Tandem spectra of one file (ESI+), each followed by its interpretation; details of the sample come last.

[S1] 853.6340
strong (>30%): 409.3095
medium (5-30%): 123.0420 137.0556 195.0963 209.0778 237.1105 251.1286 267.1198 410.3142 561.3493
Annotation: Tentative composition C56H85O6+. Another ion of the same compound would help confirm this. It comes off at 356 s.

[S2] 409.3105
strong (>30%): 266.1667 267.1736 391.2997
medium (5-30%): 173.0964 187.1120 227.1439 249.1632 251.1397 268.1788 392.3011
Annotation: Ion C28H41O2+, likely [M+H]+ of C28H40O2; structure open. This scan alone may not settle the call. It comes off at 407 s.
Chance of each structure for C28H40O2 [M+H]+: CC(C)C(C)C=CC(C)C1CCC2C3=C(CCC21C)C1(C)CCC(=O)CC1=CC3=O (in silico), p=0.10; CC(C)=CCCC(C)=CCCC(C)=CCCC1(C)C=Cc2cc(O)c(C)c(C)c2O1, p=0.07; none of these, p=0.83
Annotated peaks: 391.2997: C28H39O+ (H2O lost); 267.1736: C19H23O+; 249.1632: C19H21+; 187.1120: C13H15O+; 173.0964: C12H13O+

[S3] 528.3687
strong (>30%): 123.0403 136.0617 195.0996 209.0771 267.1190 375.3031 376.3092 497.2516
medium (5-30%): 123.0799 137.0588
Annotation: Tentative composition C32H50NO5+. It comes off at 338 s.

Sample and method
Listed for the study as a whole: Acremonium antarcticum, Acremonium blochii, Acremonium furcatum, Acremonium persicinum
MS platform: impact HD
Preparation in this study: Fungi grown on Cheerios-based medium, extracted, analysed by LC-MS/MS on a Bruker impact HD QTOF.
Medium: Cheerios-based medium
Method: LC-MS/MS, Bruker impact HD
Title: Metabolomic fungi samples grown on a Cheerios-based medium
